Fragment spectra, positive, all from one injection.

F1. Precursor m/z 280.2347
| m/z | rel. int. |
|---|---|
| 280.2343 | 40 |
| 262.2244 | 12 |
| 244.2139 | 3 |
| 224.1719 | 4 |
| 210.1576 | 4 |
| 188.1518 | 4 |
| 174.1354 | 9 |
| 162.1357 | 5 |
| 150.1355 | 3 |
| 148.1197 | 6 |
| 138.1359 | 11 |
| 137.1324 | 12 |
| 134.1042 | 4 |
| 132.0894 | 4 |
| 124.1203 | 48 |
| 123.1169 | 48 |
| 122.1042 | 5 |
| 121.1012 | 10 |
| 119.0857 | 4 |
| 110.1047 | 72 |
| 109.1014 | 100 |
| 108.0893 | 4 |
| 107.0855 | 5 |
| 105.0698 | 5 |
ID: The ion is C18H31O2+. The selected precursor is its M+1 isotope peak. (p = 0.97). RT = 5.3 min

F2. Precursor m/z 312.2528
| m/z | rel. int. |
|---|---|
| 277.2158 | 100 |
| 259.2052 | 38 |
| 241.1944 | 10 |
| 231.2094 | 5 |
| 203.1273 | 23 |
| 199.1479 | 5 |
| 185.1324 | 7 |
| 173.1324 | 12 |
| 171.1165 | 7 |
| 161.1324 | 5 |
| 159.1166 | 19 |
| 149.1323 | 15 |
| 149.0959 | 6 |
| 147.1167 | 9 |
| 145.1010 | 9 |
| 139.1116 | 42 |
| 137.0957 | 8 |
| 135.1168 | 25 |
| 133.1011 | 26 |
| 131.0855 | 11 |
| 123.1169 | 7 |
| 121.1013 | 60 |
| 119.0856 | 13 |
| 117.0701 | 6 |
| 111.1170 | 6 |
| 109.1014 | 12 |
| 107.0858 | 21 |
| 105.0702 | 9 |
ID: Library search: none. No formula scored well. Low-mass fragments fit 149.1323 C11H17+, 139.1116 C9H15O+, 137.0957 C9H13O+, 135.1168 C10H15+, 123.1169 C9H15+, 111.1170 C8H15+, 109.1014 C8H13+, 107.0858 C8H11+, 105.0702 C8H9+. RT = 5.4 min

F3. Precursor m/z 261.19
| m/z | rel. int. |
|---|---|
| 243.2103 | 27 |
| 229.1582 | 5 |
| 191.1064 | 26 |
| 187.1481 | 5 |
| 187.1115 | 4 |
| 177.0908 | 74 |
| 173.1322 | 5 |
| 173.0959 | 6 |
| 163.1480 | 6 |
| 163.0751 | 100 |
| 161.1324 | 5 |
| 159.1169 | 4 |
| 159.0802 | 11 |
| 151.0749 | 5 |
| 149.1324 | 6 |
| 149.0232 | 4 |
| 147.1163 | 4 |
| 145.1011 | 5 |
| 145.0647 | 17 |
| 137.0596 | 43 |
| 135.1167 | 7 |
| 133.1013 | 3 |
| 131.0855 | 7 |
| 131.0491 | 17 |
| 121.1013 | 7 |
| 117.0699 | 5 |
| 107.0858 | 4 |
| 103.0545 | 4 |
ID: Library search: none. No formula scored well. RT = 5.3 min

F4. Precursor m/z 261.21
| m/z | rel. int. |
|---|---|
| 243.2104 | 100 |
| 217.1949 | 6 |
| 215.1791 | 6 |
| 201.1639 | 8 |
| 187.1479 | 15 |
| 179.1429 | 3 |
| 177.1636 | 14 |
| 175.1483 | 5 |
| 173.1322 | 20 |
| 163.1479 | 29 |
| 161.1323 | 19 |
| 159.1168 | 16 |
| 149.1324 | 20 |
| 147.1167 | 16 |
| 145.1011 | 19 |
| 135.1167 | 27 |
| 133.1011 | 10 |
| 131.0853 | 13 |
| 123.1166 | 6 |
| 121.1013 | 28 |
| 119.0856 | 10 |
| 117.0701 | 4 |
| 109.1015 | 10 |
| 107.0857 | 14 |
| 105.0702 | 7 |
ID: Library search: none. No formula scored well. RT = 5.3 min

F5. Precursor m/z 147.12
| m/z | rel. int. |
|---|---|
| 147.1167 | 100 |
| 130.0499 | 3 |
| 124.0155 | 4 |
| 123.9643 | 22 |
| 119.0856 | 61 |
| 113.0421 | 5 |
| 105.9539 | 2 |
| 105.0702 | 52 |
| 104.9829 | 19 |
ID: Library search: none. No formula scored well. RT = 5.2 min

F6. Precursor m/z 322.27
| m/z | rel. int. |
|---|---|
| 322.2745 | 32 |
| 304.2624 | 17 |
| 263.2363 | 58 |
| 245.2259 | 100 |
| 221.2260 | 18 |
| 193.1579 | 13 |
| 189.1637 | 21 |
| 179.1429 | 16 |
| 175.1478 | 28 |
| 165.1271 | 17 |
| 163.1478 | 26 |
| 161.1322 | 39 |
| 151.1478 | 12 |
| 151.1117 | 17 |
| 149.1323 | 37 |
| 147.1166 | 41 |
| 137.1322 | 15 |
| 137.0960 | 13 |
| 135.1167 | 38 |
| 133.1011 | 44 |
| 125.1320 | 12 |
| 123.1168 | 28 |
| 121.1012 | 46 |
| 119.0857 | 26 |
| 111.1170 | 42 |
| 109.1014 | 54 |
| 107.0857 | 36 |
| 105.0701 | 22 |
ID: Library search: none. No formula scored well. Low-mass fragments fit 125.1320 C9H17+, 119.0857 C9H11+, 111.1170 C8H15+, 109.1014 C8H13+, 107.0857 C8H11+, 105.0701 C8H9+. RT = 5.5 min

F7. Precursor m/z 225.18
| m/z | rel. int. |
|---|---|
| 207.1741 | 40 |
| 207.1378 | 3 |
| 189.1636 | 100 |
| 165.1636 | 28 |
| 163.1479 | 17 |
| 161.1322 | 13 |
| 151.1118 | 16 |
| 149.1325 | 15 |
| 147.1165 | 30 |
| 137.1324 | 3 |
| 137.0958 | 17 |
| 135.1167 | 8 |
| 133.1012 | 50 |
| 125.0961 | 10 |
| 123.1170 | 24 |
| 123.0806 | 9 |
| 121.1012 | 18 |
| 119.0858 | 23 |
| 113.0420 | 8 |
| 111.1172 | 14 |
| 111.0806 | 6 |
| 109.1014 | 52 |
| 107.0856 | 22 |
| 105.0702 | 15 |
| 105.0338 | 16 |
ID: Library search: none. No formula scored well. RT = 5.5 min

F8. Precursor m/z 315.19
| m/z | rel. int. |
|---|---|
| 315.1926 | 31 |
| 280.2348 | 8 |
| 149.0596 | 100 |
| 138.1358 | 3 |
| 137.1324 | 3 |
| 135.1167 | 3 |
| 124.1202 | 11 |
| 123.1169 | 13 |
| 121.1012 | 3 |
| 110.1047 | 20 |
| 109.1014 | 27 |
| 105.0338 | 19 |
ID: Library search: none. No formula scored well. Low-mass fragments fit 123.1169 C9H15+, 109.1014 C8H13+. RT = 5.3 min

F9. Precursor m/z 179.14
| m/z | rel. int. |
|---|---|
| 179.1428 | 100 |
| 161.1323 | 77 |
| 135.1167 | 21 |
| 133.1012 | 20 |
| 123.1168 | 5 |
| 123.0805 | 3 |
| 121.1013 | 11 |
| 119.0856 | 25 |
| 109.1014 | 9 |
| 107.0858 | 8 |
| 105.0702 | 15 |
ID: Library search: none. No formula scored well. Low-mass fragments fit 135.1167 C10H15+, 133.1012 C10H13+, 123.1168 C9H15+, 119.0856 C9H11+, 109.1014 C8H13+, 107.0858 C8H11+, 105.0702 C8H9+. RT = 5.2 min

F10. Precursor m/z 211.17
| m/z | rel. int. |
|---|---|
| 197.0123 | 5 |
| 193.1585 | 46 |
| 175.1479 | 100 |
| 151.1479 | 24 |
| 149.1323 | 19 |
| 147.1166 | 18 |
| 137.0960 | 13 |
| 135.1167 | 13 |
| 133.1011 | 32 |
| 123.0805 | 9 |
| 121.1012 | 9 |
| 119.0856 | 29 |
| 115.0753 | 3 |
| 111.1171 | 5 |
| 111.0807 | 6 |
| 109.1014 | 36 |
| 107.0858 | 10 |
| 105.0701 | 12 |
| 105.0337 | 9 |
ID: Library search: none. No formula scored well. Low-mass fragments fit 151.1479 C11H19+, 149.1323 C11H17+, 137.0960 C9H13O+, 135.1167 C10H15+, 123.0805 C8H11O+, 111.0807 C7H11O+, 109.1014 C8H13+, 107.0858 C8H11+. RT = 5.5 min

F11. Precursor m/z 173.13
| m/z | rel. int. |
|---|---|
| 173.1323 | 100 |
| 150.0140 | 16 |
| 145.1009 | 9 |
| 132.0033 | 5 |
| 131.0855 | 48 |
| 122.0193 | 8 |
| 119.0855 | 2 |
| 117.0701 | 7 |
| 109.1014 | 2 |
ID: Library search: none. No formula scored well. RT = 5.3 min

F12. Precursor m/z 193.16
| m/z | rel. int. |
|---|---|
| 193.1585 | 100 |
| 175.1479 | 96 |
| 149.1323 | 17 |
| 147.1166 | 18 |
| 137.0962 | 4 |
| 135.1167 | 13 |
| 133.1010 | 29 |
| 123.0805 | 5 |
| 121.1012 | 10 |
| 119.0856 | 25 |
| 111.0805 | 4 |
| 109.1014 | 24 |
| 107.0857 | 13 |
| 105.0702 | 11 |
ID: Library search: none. No formula scored well. Low-mass fragments fit 149.1323 C11H17+, 147.1166 C11H15+, 135.1167 C10H15+, 133.1010 C10H13+, 119.0856 C9H11+, 109.1014 C8H13+, 107.0857 C8H11+, 105.0702 C8H9+. RT = 5.5 min

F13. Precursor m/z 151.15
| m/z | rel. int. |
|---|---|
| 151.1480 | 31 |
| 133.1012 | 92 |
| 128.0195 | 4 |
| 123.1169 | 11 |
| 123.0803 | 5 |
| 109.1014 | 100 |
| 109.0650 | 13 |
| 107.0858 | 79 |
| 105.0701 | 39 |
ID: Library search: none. No formula scored well. Low-mass fragments fit 123.1169 C9H15+, 109.1014 C8H13+, 107.0858 C8H11+. RT = 5.2 min

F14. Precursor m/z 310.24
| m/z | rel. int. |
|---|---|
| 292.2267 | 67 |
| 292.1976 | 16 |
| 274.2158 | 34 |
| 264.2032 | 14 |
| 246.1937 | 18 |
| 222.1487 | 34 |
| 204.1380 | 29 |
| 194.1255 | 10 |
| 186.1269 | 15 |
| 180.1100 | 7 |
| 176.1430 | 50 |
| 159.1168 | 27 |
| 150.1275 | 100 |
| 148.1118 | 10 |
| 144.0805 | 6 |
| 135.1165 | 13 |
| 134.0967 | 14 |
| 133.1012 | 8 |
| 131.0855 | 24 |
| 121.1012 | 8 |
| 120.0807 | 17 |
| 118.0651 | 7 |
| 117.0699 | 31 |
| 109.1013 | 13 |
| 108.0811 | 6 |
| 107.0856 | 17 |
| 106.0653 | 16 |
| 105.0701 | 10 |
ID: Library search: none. No formula scored well. Low-mass fragments fit 109.1013 C8H13+, 108.0811 C7H10N+, 107.0856 C8H11+, 106.0653 C7H8N+, 105.0701 C8H9+. RT = 5.4 min

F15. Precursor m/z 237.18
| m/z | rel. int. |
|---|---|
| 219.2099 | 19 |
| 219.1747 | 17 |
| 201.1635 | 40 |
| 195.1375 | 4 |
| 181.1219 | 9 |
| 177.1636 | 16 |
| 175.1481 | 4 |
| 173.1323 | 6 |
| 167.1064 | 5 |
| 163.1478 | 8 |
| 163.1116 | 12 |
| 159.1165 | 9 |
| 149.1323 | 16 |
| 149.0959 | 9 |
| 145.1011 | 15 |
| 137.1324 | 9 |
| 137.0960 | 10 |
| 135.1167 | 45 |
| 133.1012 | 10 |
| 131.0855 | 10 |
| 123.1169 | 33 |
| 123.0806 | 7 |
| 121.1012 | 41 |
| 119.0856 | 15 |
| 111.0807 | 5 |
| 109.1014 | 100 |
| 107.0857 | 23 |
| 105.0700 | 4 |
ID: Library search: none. No formula scored well. RT = 5.2 min

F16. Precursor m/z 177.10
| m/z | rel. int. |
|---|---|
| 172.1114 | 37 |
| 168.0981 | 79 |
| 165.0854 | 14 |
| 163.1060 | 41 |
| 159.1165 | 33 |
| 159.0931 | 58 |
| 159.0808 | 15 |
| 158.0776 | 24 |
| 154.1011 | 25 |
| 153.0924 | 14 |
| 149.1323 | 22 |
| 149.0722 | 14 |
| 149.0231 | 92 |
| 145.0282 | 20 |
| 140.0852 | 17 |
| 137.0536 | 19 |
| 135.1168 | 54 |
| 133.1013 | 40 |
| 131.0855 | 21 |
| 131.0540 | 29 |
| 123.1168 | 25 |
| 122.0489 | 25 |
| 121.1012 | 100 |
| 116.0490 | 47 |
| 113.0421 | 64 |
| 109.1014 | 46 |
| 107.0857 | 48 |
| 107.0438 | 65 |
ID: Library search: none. No formula scored well. Low-mass fragments fit 116.0490 C8H6N+, 109.1014 C8H13+, 107.0857 C8H11+. RT = 5.3 min

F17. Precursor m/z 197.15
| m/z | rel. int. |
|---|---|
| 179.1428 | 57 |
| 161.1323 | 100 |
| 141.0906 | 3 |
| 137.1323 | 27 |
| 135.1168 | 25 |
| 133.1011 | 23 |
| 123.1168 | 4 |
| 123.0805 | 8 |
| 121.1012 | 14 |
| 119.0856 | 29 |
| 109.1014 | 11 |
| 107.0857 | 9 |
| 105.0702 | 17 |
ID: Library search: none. No formula scored well. RT = 5.5 min

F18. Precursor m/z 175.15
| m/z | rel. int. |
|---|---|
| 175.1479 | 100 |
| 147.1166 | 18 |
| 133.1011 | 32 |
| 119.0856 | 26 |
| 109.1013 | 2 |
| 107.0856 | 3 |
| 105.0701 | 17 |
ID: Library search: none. No formula scored well. Low-mass fragments fit 133.1011 C10H13+, 119.0856 C9H11+, 109.1013 C8H13+, 107.0856 C8H11+, 105.0701 C8H9+. RT = 5.5 min

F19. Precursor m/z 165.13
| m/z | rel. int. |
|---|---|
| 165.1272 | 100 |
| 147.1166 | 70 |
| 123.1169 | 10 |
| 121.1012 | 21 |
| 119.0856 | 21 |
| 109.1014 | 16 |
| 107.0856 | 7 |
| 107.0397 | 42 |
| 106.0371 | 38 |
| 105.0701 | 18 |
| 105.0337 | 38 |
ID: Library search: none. No formula scored well. RT = 5.5 min

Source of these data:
The study covers: Homo sapiens, Felis catus
Instrument: qExactive
Method: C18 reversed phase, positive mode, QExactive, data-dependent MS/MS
Extract: 70% methanol swab extract
Dataset: Fermentation Festival Samples GNPS
Accession: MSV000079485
